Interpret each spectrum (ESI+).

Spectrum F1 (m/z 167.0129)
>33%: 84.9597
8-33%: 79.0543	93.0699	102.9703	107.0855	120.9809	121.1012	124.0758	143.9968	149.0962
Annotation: Probably not a sample metabolite as such: calcium adduct ion, CaC5H7N2O2+. A better scan would help confirm this. Estimated probability 0.87. RT = 160 s

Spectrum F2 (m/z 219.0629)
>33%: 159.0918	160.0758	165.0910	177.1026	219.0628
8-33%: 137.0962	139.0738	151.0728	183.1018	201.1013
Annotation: Best ion formula, uncertain: C10H12NaO4+. A better scan would help confirm this. Much of the strong signal is not assigned to this ion. RT = 157 s

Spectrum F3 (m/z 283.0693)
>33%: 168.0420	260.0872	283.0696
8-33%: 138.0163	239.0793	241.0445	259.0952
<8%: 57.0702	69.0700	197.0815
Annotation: Best ion formula, uncertain: C13H12N2NaO4+. RT = 159 s

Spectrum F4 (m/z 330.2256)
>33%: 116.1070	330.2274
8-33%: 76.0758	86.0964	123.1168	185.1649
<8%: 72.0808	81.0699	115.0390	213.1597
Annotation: By mass alone: 123.1168 C9H15+, 116.1070 C6H14NO+, 86.0964 C5H12N+, 81.0699 C6H9+, 76.0758 C3H10NO+, 72.0808 C4H10N+. RT = 158 s

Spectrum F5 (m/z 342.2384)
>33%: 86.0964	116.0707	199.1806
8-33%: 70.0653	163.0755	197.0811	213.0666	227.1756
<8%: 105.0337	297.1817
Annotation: [M+H]+ of C17H31N3O4; a weak lead is Ile-Ile-Pro, CCC(C)C(N)C(=O)NC(C(=O)N1CCCC1C(=O)O)C(C)CC or something close to it. Estimated probability 0.52. RT = 157 s.
Peak assignments: 297.1817 C15H25N2O4+ (C2H7N lost); 227.1756 C12H23N2O2+; 199.1806 C11H23N2O+; 197.0811 C10H13O4+; 163.0755 C10H11O2+; 116.0707 C5H10NO2+; 105.0337 C7H5O+; 86.0964 C5H12N+; 70.0653 C4H8N+
Possible structures for C17H31N3O4 [M+H]+ (probability): Ile-Ile-Pro, CCC(C)C(N)C(=O)NC(C(=O)N1CCCC1C(=O)O)C(C)CC: 0.24; Ile-Leu-Pro, CCC(C)C(N)C(=O)NC(CC(C)C)C(=O)N1CCCC1C(=O)O: 0.08; Leu-Ile-Pro, CCC(C)C(NC(=O)C(N)CC(C)C)C(=O)N1CCCC1C(=O)O: 0.05; Leu-Leu-Pro, CC(C)CC(N)C(=O)NC(CC(C)C)C(=O)N1CCCC1C(=O)O: 0.05; something else: 0.58

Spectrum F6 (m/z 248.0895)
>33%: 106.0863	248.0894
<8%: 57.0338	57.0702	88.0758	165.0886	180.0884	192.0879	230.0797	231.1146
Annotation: Best ion formula, uncertain: C11H15NNaO4+. Estimated probability 0.81. RT = 159 s.
Peak assignments: 248.0894 C11H15NNaO4+ (precursor); 230.0797 C11H13NNaO3+ (H2O lost); 165.0886 C8H14NaO2+ (C3HNO2 lost); 106.0863 C4H12NO2+; 88.0758 C4H10NO+; 57.0702 C4H9+; 57.0338 C3H5O+

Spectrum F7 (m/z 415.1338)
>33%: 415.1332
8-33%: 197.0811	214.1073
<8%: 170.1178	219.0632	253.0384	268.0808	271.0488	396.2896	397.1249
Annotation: Best ion formula, uncertain: C16H20N6NaO6+. Another ion of the same compound would help confirm this. Estimated probability 0.87. RT = 158 s.
Peak assignments: 415.1332 C16H20N6NaO6+ (precursor); 197.0811 C10H13O4+; 170.1178 C9H16NO2+

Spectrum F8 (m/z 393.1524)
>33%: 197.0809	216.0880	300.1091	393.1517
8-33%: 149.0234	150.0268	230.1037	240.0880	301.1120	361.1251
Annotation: [M+H]+ of C16H20N6O6; best candidate, uncertain: COC(=O)NC(C(=O)OC)C(O)Cc1c(C)nc2n(C)c3nc[nH]c3c(=O)n12. A better scan would help confirm this. Estimated probability 0.60. RT = 158 s.
Peak assignments: 393.1517 C16H21N6O6+ (precursor); 361.1251 C15H17N6O5+ (CH4O lost); 300.1091 C14H14N5O3+ (C2H7NO3 lost); 240.0880 C12H10N5O+; 230.1037 C11H12N5O+; 216.0880 C10H10N5O+; 197.0809 C10H13O4+; 149.0234 C8H5O3+
Possible structures for C16H20N6O6 [M+H]+ (probability): COC(=O)NC(C(=O)OC)C(O)Cc1c(C)nc2n(C)c3nc[nH]c3c(=O)n12: 0.60; something else: 0.40

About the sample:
Species: Alternaria
Instrument: Q Exactive
Extract: ethyl acetate
Material: fungal culture extract
Method: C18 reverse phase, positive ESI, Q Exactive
Time: 3 weeks
Study: Chemical and Genetic Fungal Diversity
Keywords: LCMS, ALTERNARIA
MassIVE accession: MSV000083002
